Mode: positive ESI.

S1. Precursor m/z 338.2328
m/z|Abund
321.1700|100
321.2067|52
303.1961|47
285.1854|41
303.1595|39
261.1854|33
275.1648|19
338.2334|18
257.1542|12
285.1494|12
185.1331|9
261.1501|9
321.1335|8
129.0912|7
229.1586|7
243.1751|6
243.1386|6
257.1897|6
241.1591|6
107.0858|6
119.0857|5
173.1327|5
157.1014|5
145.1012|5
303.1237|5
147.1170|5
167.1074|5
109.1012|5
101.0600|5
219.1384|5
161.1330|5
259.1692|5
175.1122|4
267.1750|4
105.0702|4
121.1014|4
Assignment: Likely formula C19H28O4 ([M+NH4]+, ion C19H32NO4+). Estimated probability 0.97. Retention 487 s.
Peaks: 338.2334 precursor | 321.2067 C19H29O4+ (NH3 lost) | 303.1961 C19H27O3+ (H2O + NH3 lost) | 285.1854 C19H25O2+ (2 H2O + NH3 lost) | 275.1648 C17H23O3+ (C2H9NO lost) | 267.1750 C19H23O+ (H9NO3 lost) | 261.1854 C17H25O2+ (C2H7NO2 lost) | 259.1692 C17H23O2+ (C2H9NO2 lost) | 257.1897 C18H25O+ (CH7NO3 lost) | 257.1542 C17H21O2+ (C2H11NO2 lost) | 243.1751 C17H23O+ (C2H9NO3 lost) | 243.1386 C16H19O2+ (C3H13NO2 lost) | 241.1591 C17H21O+ (C2H11NO3 lost) | 229.1586 C16H21O+ (C3H11NO3 lost) | 219.1384 C14H19O2+ (C5H13NO2 lost) | 185.1331 C14H17+ (C5H15NO4 lost) | 175.1122 C12H15O+ (C7H17NO3 lost) | 173.1327 C13H17+ (C6H15NO4 lost) | 167.1074 C10H15O2+ (C9H17NO2 lost) | 161.1330 C12H17+ (C7H15NO4 lost) | 157.1014 C12H13+ (C7H19NO4 lost) | 147.1170 C11H15+ (C8H17NO4 lost) | 145.1012 C11H13+ (C8H19NO4 lost) | 129.0912 C7H13O2+ | 121.1014 C9H13+ | 119.0857 C9H11+ | 109.1012 C8H13+ | 107.0858 C8H11+ | 105.0702 C8H9+ | 101.0600 C5H9O2+

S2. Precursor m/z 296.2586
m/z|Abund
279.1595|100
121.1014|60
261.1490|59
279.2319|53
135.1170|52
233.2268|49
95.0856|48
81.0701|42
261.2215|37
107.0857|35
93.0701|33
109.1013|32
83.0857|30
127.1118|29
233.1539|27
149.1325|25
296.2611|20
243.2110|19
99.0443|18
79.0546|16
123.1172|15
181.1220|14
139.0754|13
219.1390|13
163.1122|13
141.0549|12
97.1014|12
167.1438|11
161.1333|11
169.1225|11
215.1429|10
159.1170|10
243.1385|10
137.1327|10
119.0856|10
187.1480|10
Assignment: Ion formula C18H34NO2+; adduct and structure open. Estimated probability 1.00. Retention 489 s.
Peaks: 296.2611 precursor | 279.2319 C18H31O2+ (NH3 lost) | 261.2215 C18H29O+ (H2O + NH3 lost) | 243.2110 C18H27+ (2 H2O + NH3 lost) | 233.2268 C17H29+ (CH5NO2 lost) | 181.1220 C11H17O2+ (C7H17N lost) | 169.1225 C10H17O2+ (C8H17N lost) | 167.1438 C11H19O+ (C7H15NO lost) | 161.1333 C12H17+ (C6H17NO2 lost) | 159.1170 C12H15+ (C6H19NO2 lost) | 149.1325 C11H17+ (C7H17NO2 lost) | 139.0754 C8H11O2+ (C10H23N lost) | 137.1327 C10H17+ (C8H17NO2 lost) | 135.1170 C10H15+ (C8H19NO2 lost) | 127.1118 C8H15O+ (C10H19NO lost) | 123.1172 C9H15+ (C9H19NO2 lost) | 121.1014 C9H13+ (C9H21NO2 lost) | 119.0856 C9H11+ (C9H23NO2 lost) | 109.1013 C8H13+ (C10H21NO2 lost) | 107.0857 C8H11+ (C10H23NO2 lost) | 99.0443 C5H7O2+ (C13H27N lost) | 97.1014 C7H13+ (C11H21NO2 lost) | 95.0856 C7H11+ | 93.0701 C7H9+ | 83.0857 C6H11+ | 81.0701 C6H9+ | 79.0546 C6H7+

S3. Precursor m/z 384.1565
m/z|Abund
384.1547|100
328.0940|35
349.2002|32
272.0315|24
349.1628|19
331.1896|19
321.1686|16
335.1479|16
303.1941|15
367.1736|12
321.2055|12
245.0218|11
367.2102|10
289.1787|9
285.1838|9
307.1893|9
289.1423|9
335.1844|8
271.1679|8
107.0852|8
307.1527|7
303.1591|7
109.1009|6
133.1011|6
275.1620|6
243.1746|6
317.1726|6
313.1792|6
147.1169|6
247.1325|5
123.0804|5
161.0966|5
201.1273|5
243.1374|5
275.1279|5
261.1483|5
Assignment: Precursor loses C4H8 to 328.0940, C2H8NO4P to 243.1374. Fragments with one fitting formula: 147.1169 C11H15+, 133.1011 C10H13+, 123.0804 C8H11O+, 109.1009 C8H13+, 107.0852 C8H11+. Retention 494 s.

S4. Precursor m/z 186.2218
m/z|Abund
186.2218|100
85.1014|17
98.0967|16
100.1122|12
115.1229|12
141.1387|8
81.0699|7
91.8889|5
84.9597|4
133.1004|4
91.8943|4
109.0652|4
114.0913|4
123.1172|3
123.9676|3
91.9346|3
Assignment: Ion formula C12H28N+; adduct and structure open. Retention 495 s.

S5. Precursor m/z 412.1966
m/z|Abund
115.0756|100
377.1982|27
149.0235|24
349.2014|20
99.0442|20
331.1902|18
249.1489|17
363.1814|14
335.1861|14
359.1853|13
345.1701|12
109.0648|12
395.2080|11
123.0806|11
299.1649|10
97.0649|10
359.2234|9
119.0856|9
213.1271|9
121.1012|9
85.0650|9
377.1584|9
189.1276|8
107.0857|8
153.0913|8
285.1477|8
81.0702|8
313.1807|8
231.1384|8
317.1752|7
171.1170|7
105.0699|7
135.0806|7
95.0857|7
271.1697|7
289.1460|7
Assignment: Likely formula C20H26O8 ([M+NH4]+, ion C20H30NO8+). Estimated probability 0.85. Retention 498 s.
Peaks: 335.1861 C19H27O5+ (CH3NO3 lost) | 317.1752 C19H25O4+ (CH5NO4 lost) | 299.1649 C19H23O3+ (CH7NO5 lost) | 271.1697 C18H23O2+ (C2H7NO6 lost) | 249.1489 C15H21O3+ (C5H9NO5 lost) | 231.1384 C15H19O2+ (C5H11NO6 lost) | 213.1271 C15H17O+ (C5H13NO7 lost) | 189.1276 C13H17O+ | 171.1170 C13H15+ | 153.0913 C9H13O2+ | 149.0235 C8H5O3+ | 135.0806 C9H11O+ | 123.0806 C8H11O+ | 121.1012 C9H13+ | 119.0856 C9H11+ | 115.0756 C6H11O2+ | 109.0648 C7H9O+ | 107.0857 C8H11+ | 105.0699 C8H9+ | 99.0442 C5H7O2+ | 97.0649 C6H9O+ | 95.0857 C7H11+ | 85.0650 C5H9O+ | 81.0702 C6H9+

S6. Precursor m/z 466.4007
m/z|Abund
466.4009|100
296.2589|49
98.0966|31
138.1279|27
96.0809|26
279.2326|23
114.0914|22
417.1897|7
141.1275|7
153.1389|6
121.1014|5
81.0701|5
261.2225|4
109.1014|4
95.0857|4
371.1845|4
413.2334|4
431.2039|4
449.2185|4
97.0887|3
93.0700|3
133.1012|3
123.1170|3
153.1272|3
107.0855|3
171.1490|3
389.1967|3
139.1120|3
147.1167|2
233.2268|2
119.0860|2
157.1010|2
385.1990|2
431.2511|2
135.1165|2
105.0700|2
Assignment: Fragments with one fitting formula: 171.1490 C9H19N2O+, 153.1389 C9H17N2+, 153.1272 C10H17O+, 141.1275 C9H17O+, 139.1120 C9H15O+, 138.1279 C9H16N+, 133.1012 C10H13+, 123.1170 C9H15+, 121.1014 C9H13+, 114.0914 C6H12NO+, 109.1014 C8H13+, 107.0855 C8H11+, 98.0966 C6H12N+, 96.0809 C6H10N+, 95.0857 C7H11+, 93.0700 C7H9+, 81.0701 C6H9+. Tentative formulas, best first: C27H52N3O3+, score 0.49. Retention 506 s.

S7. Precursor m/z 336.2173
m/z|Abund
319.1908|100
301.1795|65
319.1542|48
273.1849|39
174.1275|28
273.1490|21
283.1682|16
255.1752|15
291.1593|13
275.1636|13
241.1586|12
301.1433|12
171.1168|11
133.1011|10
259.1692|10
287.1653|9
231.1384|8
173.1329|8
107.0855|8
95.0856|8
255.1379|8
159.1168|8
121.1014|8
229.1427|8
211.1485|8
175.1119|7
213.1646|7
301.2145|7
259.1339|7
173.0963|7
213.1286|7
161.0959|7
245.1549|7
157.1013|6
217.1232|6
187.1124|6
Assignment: Precursor loses NH3 to 319.1908, H2O + NH3 to 301.1795, C2H7N to 291.1593. Fragments with one fitting formula: 174.1275 C12H16N+, 173.1329 C13H17+, 171.1168 C13H15+, 161.0959 C11H13O+, 159.1168 C12H15+, 157.1013 C12H13+, 133.1011 C10H13+, 121.1014 C9H13+, 107.0855 C8H11+, 95.0856 C7H11+. Retention 511 s.

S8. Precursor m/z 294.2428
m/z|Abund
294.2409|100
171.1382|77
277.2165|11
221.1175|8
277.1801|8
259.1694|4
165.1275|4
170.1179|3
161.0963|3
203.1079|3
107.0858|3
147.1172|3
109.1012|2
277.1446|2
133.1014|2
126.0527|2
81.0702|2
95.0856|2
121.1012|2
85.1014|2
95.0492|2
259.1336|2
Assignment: Precursor loses NH3 to 277.2165. Tentative formulas, best first: C18H32NO2+, score 0.80. Under C18H32NO2+: main product ions: 277.2165 C18H29O2+, 171.1382 C10H19O2+, 170.1179 C9H16NO2+, 165.1275 C11H17O+, 161.0963 C11H13O+. Retention 524 s.

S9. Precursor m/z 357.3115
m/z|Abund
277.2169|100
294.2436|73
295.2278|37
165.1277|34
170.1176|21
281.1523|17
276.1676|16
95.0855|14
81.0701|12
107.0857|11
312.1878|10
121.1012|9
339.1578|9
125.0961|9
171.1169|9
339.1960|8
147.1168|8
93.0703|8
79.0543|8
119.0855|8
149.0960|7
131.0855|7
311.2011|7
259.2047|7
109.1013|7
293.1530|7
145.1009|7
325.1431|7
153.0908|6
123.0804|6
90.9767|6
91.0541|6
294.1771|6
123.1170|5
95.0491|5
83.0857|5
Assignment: Tentative composition C20H41N2O3+. This ion alone may not settle the call. Retention 524 s.

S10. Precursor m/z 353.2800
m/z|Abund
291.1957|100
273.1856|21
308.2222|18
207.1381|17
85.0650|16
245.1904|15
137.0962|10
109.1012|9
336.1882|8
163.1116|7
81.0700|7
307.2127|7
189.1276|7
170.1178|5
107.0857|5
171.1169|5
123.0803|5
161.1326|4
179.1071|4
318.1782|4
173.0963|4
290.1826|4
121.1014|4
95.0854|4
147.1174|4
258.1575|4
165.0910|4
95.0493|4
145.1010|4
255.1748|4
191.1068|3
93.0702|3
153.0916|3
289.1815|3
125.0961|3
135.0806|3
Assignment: Ion formula C20H37N2O3+; adduct and structure open. This ion alone may not settle the call. Much of the strong signal is not assigned to this ion. Retention 526 s.

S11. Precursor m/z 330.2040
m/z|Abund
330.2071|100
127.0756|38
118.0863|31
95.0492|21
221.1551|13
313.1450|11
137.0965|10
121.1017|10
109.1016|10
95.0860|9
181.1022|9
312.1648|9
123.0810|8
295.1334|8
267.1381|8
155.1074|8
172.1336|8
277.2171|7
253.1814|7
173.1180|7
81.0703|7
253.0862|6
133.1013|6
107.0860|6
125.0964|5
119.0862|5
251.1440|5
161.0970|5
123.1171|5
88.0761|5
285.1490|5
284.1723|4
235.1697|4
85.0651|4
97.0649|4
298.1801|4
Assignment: Fragments with one fitting formula: 172.1336 C9H18NO2+, 137.0965 C9H13O+, 133.1013 C10H13+, 127.0756 C7H11O2+, 125.0964 C8H13O+, 123.1171 C9H15+, 123.0810 C8H11O+, 121.1017 C9H13+, 118.0863 C5H12NO2+, 109.1016 C8H13+, 107.0860 C8H11+, 97.0649 C6H9O+, 95.0860 C7H11+, 95.0492 C6H7O+, 88.0761 C4H10NO+, 85.0651 C5H9O+, 81.0703 C6H9+. Retention 527 s.

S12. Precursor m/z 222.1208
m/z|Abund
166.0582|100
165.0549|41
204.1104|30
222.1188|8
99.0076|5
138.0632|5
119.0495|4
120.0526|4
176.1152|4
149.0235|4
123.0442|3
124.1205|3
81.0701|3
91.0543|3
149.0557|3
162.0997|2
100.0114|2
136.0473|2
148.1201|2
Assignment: Ion formula C13H17O3+; adduct and structure open. What was isolated is the M+1 isotope of that ion. Retention 532 s.

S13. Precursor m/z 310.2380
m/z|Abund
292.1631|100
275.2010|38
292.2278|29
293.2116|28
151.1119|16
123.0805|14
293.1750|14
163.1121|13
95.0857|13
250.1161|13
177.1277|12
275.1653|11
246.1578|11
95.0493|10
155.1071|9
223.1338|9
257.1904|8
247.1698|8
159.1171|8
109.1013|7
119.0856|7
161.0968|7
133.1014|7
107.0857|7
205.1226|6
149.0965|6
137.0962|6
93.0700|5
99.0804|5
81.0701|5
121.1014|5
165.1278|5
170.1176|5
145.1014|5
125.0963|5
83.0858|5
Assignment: Ion formula C18H32NO3+; adduct and structure open. Estimated probability 0.96. Retention 543 s.
Peaks: 293.2116 C18H29O3+ (NH3 lost) | 292.2278 C18H30NO2+ (H2O lost) | 275.2010 C18H27O2+ (H2O + NH3 lost) | 257.1904 C18H25O+ (2 H2O + NH3 lost) | 247.1698 C16H23O2+ (C2H9NO lost) | 223.1338 C13H19O3+ (C5H13N lost) | 177.1277 C12H17O+ (C6H15NO2 lost) | 170.1176 C9H16NO2+ (C9H16O lost) | 165.1278 C11H17O+ (C7H15NO2 lost) | 163.1121 C11H15O+ (C7H17NO2 lost) | 161.0968 C11H13O+ (C7H19NO2 lost) | 159.1171 C12H15+ (C6H17NO3 lost) | 155.1071 C9H15O2+ (C9H17NO lost) | 151.1119 C10H15O+ (C8H17NO2 lost) | 149.0965 C10H13O+ (C8H19NO2 lost) | 145.1014 C11H13+ (C7H19NO3 lost) | 137.0962 C9H13O+ (C9H19NO2 lost) | 133.1014 C10H13+ (C8H19NO3 lost) | 125.0963 C8H13O+ (C10H19NO2 lost) | 123.0805 C8H11O+ (C10H21NO2 lost) | 121.1014 C9H13+ (C9H19NO3 lost) | 119.0856 C9H11+ (C9H21NO3 lost) | 109.1013 C8H13+ | 107.0857 C8H11+ | 99.0804 C6H11O+ | 95.0857 C7H11+ | 95.0493 C6H7O+ | 93.0700 C7H9+ | 83.0858 C6H11+ | 81.0701 C6H9+

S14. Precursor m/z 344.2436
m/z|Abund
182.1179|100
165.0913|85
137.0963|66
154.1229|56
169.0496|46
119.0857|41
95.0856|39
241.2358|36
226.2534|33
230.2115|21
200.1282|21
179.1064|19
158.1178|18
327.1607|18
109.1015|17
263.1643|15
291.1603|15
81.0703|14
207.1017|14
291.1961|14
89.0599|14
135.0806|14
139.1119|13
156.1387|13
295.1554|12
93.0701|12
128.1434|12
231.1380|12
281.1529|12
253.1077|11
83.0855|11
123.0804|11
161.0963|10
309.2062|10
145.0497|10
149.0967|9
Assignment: Tentative composition C18H34NO5+. Estimated probability 0.81. Retention 545 s.
Peaks: 309.2062 C18H29O4+ (H2O + NH3 lost) | 291.1961 C18H27O3+ (2 H2O + NH3 lost) | 263.1643 C16H23O3+ (C2H11NO2 lost) | 231.1380 C15H19O2+ (C3H15NO3 lost) | 230.2115 C13H28NO2+ (C5H6O3 lost) | 226.2534 C15H32N+ (C3H2O5 lost) | 200.1282 C10H18NO3+ (C8H16O2 lost) | 182.1179 C10H16NO2+ (C8H18O3 lost) | 179.1064 C11H15O2+ (C7H19NO3 lost) | 169.0496 C8H9O4+ (C10H25NO lost) | 165.0913 C10H13O2+ (C8H21NO3 lost) | 161.0963 C11H13O+ (C7H21NO4 lost) | 158.1178 C8H16NO2+ (C10H18O3 lost) | 156.1387 C9H18NO+ (C9H16O4 lost) | 154.1229 C9H16NO+ (C9H18O4 lost) | 149.0967 C10H13O+ (C8H21NO4 lost) | 145.0497 C6H9O4+ (C12H25NO lost) | 139.1119 C9H15O+ | 137.0963 C9H13O+ | 135.0806 C9H11O+ | 128.1434 C8H18N+ | 123.0804 C8H11O+ | 119.0857 C9H11+ | 109.1015 C8H13+ | 95.0856 C7H11+ | 93.0701 C7H9+ | 83.0855 C6H11+ | 81.0703 C6H9+

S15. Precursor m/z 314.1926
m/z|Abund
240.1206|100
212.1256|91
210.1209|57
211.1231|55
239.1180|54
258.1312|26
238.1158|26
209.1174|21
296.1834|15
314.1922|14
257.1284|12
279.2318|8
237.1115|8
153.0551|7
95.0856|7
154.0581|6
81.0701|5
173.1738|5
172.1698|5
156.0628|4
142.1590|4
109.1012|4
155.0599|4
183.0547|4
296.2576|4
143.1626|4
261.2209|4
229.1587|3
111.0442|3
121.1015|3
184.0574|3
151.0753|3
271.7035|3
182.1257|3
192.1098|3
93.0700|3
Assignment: Precursor loses H2O to 296.1834, C4H8 to 258.1312. Fragments with one fitting formula: 95.0856 C7H11+, 81.0701 C6H9+. Retention 549 s.

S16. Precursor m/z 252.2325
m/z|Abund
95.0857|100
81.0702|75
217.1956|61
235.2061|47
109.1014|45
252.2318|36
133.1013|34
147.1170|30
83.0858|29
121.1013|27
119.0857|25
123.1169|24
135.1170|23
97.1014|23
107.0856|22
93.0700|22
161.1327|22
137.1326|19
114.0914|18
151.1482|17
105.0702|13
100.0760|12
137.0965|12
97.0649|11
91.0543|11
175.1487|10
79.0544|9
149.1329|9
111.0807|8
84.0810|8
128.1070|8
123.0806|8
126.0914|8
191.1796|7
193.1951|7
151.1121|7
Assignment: A weak lead: FA 16:2 amide, C16H29NO, [M+H]+. Estimated probability 0.53. Retention 556 s.
Peaks: 252.2318 precursor | 235.2061 C16H27O+ (NH3 lost) | 217.1956 C16H25+ (H2O + NH3 lost) | 193.1951 C14H25+ (C2H5NO lost) | 191.1796 C14H23+ (C2H7NO lost) | 175.1487 C13H19+ (C3H11NO lost) | 151.1482 C11H19+ (C5H11NO lost) | 151.1121 C10H15O+ (C6H15N lost) | 149.1329 C11H17+ (C5H13NO lost) | 137.1326 C10H17+ (C6H13NO lost) | 137.0965 C9H13O+ (C7H17N lost) | 135.1170 C10H15+ (C6H15NO lost) | 133.1013 C10H13+ (C6H17NO lost) | 128.1070 C7H14NO+ (C9H16 lost) | 126.0914 C7H12NO+ (C9H18 lost) | 123.1169 C9H15+ (C7H15NO lost) | 123.0806 C8H11O+ (C8H19N lost) | 121.1013 C9H13+ (C7H17NO lost) | 119.0857 C9H11+ (C7H19NO lost) | 114.0914 C6H12NO+ (C10H18 lost) | 111.0807 C7H11O+ (C9H19N lost) | 109.1014 C8H13+ (C8H17NO lost) | 107.0856 C8H11+ (C8H19NO lost) | 105.0702 C8H9+ (C8H21NO lost) | 100.0760 C5H10NO+ (C11H20 lost) | 97.1014 C7H13+ (C9H17NO lost) | 97.0649 C6H9O+ (C10H21N lost) | 95.0857 C7H11+ (C9H19NO lost) | 93.0700 C7H9+ (C9H21NO lost) | 91.0543 C7H7+ (C9H23NO lost) | 84.0810 C5H10N+ (C11H20O lost) | 83.0858 C6H11+ (C10H19NO lost) | 81.0702 C6H9+ (C10H21NO lost) | 79.0544 C6H7+ (C10H23NO lost)

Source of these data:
Source given for the study: Ocean Environmental Samples
Instrument: Q Exactive
Study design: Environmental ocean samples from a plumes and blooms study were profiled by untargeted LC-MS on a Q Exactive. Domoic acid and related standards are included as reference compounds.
Sample: method: Q Exactive LC-MS
Project: 220420 PlumesBlooms EnvMetabOrbi
Tags: Ocean
